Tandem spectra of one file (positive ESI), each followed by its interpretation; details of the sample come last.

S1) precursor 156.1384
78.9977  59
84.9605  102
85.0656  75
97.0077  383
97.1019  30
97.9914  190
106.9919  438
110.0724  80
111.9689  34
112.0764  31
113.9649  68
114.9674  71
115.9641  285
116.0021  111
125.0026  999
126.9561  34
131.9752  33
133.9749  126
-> Ion formula C9H18NO+; adduct and structure open. May be an in-source fragment. Much of the strong signal is not assigned to this ion. Retention 2.9 min.

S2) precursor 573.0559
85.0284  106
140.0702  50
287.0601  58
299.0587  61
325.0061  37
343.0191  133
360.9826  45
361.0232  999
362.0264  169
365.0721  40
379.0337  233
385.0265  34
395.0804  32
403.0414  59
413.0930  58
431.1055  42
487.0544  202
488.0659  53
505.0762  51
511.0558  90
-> Precursor loses C3H2O3 to 487.0544. By mass alone: 85.0284 C4H5O2+. Retention 2.9 min.

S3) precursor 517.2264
89.0606  28 "C4H9O2+"
163.0412  40
259.0810  21
287.0573  20
485.1314  21
485.1991  576 "C21H34NaO11+ (CH4O lost)"
486.2031  190
487.2179  34 "C21H36NaO11+ (CH2O lost)"
499.2150  205 "C22H36NaO11+ (H2O lost)"
500.2200  64
517.2255  999 "C22H38NaO12+ precursor"
-> Likely formula C22H38O12 ([M+Na]+, ion C22H38NaO12+). A better scan would help confirm this. (p = 0.74). Retention 2.9 min.

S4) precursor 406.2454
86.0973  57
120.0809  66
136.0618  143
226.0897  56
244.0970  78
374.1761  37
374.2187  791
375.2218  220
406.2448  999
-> Precursor loses CH4O to 374.2187. By mass alone: 120.0809 C8H10N+, 86.0973 C5H12N+. Retention 2.9 min.

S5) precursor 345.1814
224.0944  62
237.1025  52
249.1018  36
252.1254  116 "C16H16N2O+•"
253.1330  228 "C16H17N2O+ (C3H8O3 lost)"
254.1368  48
281.1279  999 "C17H17N2O2+ (C2H8O2 lost)"
282.1312  238
313.1539  817 "C18H21N2O3+ (CH4O lost)"
314.1570  214
345.1809  57 "C19H25N2O4+ precursor"
-> Likely formula C19H24N2O4 ([M+H]+, ion C19H25N2O4+). (p = 0.86). Retention 2.9 min.

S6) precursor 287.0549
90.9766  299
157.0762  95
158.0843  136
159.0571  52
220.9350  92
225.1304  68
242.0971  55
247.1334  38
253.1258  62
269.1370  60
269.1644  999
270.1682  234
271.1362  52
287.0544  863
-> Tentative composition C15H11O6+. A better scan would help confirm this. Retention 3.0 min.

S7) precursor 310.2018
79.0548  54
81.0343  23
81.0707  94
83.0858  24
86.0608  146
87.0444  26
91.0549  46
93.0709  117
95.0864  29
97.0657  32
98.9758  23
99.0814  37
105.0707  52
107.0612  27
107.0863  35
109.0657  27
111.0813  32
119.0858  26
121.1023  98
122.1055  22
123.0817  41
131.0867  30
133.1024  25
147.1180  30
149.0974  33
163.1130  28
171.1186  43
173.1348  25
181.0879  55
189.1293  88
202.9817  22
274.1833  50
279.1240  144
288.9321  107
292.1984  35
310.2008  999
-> Tentative composition C17H28NO4+. Retention 3.0 min.

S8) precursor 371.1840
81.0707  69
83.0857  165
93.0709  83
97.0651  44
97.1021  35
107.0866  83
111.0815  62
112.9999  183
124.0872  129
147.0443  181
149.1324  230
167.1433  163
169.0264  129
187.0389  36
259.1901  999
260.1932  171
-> By mass alone: 149.1324 C11H17+, 111.0815 C7H11O+, 107.0866 C8H11+, 93.0709 C7H9+, 83.0857 C6H11+, 81.0707 C6H9+. Retention 3.0 min.

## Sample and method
Organism: Zea mays with Bacillus subtilis
MS platform: Q-Exactive
Preparation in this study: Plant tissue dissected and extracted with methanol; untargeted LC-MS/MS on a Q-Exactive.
This injection: extract: methanol; material: corn plant tissue; treatment: Bacillus subtilis inoculation
Title: Corn-Bacillus Interaction V
Keywords: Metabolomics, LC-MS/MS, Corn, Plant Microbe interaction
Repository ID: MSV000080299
